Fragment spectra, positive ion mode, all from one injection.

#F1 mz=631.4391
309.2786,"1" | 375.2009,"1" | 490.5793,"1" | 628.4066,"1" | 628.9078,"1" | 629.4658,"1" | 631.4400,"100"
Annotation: Ion formula probably C32H64NaO10+. This scan alone may not settle the call. RT = 7.4 min

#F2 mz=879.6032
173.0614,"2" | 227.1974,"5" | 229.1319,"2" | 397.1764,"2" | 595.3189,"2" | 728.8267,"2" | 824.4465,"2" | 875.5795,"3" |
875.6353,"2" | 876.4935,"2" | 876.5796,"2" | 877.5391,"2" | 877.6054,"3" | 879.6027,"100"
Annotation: Ion formula probably C44H88NaO15+. This ion alone may not settle the call. RT = 7.8 min

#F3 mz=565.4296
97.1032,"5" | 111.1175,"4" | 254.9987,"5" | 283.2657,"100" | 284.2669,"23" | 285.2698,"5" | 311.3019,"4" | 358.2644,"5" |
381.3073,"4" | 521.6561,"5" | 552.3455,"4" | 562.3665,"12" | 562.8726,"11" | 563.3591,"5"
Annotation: Ion formula probably C30H61O9+. This scan alone may not settle the call. RT = 7.4 min

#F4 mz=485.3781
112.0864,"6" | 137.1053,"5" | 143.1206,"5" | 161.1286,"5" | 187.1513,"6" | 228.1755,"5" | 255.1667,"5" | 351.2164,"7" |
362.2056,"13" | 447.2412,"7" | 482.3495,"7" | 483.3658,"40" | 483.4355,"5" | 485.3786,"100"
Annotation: Small ions: 161.1286 C7H17N2O2+, 112.0864 C5H10N3+. RT = 7.7 min

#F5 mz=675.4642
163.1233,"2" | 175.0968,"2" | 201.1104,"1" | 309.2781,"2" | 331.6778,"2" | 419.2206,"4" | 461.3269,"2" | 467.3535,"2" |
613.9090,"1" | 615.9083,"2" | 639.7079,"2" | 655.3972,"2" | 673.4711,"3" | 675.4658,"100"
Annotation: Ion formula probably C34H68NaO11+. This scan alone may not settle the call. RT = 7.3 min

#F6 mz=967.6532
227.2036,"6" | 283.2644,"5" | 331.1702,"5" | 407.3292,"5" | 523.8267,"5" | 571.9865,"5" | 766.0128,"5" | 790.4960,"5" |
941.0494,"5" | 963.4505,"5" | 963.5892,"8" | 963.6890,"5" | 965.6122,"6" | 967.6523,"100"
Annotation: Ion formula probably C48H96NaO17+. This ion alone may not settle the call. RT = 7.8 min

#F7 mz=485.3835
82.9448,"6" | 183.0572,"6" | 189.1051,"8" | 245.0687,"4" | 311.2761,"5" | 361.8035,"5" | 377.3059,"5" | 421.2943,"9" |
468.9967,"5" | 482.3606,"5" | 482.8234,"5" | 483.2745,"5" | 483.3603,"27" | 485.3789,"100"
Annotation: Ion formula probably C26H54NaO6+. This scan alone may not settle the call. RT = 7.7 min

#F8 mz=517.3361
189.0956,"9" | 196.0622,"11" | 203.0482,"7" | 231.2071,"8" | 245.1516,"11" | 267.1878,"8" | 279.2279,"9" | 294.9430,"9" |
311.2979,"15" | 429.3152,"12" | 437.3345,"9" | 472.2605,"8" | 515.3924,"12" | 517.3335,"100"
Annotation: Ion formula probably C27H49O9+. This scan alone may not settle the call. RT = 7.8 min

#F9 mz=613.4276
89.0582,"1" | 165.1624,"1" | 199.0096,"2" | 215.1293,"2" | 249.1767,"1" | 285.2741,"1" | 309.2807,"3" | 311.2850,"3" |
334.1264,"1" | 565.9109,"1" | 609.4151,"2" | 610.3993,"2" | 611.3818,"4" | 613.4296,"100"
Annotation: Ion formula C32H62NaO9+; adduct and structure open. This scan alone may not settle the call. RT = 7.5 min

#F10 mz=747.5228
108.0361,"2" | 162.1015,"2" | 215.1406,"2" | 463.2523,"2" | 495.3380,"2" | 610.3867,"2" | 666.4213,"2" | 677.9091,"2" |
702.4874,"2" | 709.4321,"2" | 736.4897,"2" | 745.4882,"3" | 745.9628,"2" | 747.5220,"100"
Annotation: Ion formula probably C38H76NaO12+. This scan alone may not settle the call. RT = 7.9 min

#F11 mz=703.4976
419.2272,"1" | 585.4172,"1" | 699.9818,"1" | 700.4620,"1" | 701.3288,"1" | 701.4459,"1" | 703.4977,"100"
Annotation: Ion formula probably C36H72NaO11+. This scan alone may not settle the call. RT = 7.9 min

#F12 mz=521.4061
89.0582,"3" | 283.2635,"100" [C18H35O2+] | 284.2627,"19" | 285.2683,"3" | 322.2804,"4" | 445.3297,"5" | 478.7801,"3" | 513.3437,"3" |
518.3453,"24" | 518.3980,"4" | 518.8423,"17" | 519.3367,"13" | 519.8461,"6" | 521.3997,"8" [precursor]
Annotation: Ion formula probably C28H57O8+. This scan alone may not settle the call. Confidence 0.73. RT = 7.4 min

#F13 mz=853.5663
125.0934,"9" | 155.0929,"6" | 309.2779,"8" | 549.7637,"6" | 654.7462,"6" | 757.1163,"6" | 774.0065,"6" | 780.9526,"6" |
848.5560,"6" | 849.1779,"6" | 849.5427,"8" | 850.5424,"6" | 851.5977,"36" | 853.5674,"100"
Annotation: Ion formula probably C42H86KO14+. This ion alone may not settle the call. RT = 7.8 min

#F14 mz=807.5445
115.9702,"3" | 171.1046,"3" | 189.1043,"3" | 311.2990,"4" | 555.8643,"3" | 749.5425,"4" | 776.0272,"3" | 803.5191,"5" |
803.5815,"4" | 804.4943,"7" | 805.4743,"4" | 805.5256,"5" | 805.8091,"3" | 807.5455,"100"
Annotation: Ion formula probably C40H80NaO14+. This ion alone may not settle the call. RT = 7.3 min

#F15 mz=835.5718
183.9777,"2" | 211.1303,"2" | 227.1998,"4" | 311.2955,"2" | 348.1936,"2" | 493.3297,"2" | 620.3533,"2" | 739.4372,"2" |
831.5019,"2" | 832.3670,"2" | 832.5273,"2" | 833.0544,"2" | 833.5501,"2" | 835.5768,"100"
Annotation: Ion formula probably C42H84NaO14+. This ion alone may not settle the call. RT = 7.9 min

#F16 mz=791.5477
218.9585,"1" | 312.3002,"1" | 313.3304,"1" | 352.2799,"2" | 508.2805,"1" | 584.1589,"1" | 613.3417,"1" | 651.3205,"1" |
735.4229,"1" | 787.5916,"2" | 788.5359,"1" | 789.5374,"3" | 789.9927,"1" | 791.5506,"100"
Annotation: Ion formula C40H80NaO13+; adduct and structure open. This ion alone may not settle the call. RT = 7.9 min

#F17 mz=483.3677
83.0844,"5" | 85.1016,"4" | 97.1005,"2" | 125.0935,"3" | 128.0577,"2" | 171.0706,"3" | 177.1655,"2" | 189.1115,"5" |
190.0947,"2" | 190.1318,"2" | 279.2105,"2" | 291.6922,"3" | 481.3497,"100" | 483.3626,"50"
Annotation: Candidate ion formulas, none certain: C28H51O6+ 0.38. RT = 7.6 min

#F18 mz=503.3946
107.0849,"8" [C8H11+] | 122.1019,"9" | 189.1051,"9" | 227.1408,"17" | 228.1310,"12" | 245.1374,"14" [C12H21O5+] | 309.2789,"100" [C20H37O2+] | 313.2778,"10" |
314.2824,"12" | 339.2871,"8" | 465.3589,"10" | 483.3728,"10" | 484.3705,"11" | 500.3667,"10"
Annotation: C28H55O7+; most likely C28H54O7 as [M+H]+. No structure assigned. This scan alone may not settle the call. Confidence 0.78. RT = 7.6 min

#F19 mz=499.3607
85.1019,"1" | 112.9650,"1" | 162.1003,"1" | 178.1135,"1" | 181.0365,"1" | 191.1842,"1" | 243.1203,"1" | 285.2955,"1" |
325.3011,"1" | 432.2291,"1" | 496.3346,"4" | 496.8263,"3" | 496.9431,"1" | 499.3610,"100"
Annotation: Ion formula C26H52NaO7+; adduct and structure open. This ion alone may not settle the call. RT = 7.4 min

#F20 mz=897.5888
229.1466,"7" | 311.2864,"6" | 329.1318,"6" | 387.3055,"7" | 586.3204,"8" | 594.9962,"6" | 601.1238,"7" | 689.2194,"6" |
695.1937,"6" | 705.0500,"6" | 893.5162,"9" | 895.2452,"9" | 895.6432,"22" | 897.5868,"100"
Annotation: Ion formula probably C44H90KO15+. This ion alone may not settle the call. RT = 7.7 min

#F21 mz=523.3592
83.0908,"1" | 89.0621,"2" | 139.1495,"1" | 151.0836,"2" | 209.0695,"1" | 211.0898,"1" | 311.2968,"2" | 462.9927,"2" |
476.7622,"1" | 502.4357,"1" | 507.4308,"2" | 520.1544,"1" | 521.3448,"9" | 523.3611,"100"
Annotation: Ion formula probably C28H52NaO7+. This scan alone may not settle the call. RT = 7.6 min

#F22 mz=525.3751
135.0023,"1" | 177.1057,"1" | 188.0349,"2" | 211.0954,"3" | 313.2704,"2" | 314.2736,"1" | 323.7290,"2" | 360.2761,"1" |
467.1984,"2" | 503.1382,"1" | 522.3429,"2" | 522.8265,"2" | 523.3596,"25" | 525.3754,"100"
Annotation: Ion formula probably C28H54NaO7+. This scan alone may not settle the call. RT = 7.6 min

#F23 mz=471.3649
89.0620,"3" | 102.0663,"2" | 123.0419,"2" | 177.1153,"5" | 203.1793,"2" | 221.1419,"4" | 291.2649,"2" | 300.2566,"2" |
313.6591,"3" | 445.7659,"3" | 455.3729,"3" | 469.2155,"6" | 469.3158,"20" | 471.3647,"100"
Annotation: Ion formula probably C25H52NaO6+. This ion alone may not settle the call. RT = 7.4 min

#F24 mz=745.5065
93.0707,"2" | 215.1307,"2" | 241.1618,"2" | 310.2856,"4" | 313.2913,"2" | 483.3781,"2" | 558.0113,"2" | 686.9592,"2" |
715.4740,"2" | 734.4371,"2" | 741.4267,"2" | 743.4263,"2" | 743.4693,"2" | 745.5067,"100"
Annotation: Ion formula probably C38H74NaO12+. This scan alone may not settle the call. RT = 7.4 min

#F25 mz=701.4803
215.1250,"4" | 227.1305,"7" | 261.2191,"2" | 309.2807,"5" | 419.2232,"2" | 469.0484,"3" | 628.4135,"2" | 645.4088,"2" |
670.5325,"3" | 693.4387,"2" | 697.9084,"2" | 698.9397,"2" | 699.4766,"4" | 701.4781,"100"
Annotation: Ion formula probably C36H70NaO11+. This scan alone may not settle the call. RT = 7.4 min

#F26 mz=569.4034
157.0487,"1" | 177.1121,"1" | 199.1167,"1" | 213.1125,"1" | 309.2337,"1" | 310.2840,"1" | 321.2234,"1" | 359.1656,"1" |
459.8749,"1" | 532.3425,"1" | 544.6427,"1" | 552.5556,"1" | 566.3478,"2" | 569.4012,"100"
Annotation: Ion formula probably C30H58NaO8+. This scan alone may not settle the call. RT = 7.5 min

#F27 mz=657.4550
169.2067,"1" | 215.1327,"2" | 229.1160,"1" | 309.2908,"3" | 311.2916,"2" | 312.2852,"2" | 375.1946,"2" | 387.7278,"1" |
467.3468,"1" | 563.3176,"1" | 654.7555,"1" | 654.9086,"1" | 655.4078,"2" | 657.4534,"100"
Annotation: Ion formula probably C34H66NaO10+. This scan alone may not settle the call. RT = 7.5 min

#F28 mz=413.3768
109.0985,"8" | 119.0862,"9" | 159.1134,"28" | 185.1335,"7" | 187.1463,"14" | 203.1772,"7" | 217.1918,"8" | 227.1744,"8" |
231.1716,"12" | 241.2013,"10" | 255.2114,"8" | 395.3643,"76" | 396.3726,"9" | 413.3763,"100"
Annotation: Ion formula probably C29H49O+. RT = 7.7 min

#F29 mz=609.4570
89.0595,"12" [C4H9O2+] | 90.0631,"4" | 193.0440,"6" | 271.2091,"5" | 283.2632,"100" [C18H35O2+] | 284.2645,"20" | 285.2626,"5" | 312.2917,"5" |
363.2102,"5" | 565.3407,"6" | 606.4050,"11" | 606.8938,"13" | 607.4037,"7" | 609.4599,"12" [precursor]
Annotation: Ion formula probably C32H65O10+. Confidence 0.71. RT = 7.4 min.
Structure candidates for C32H64O10 [M+H]+, most likely first: CCCCCCCCCCCCCCCC(=O)OCCOCCOCCOCCOCCOCCOCCOCCO 0.14; CCCCCCCCCCCCCCCCCC(=O)OCCOCCOCCOCCOCC(O)COCC(O)CO 0.03; not listed 0.83
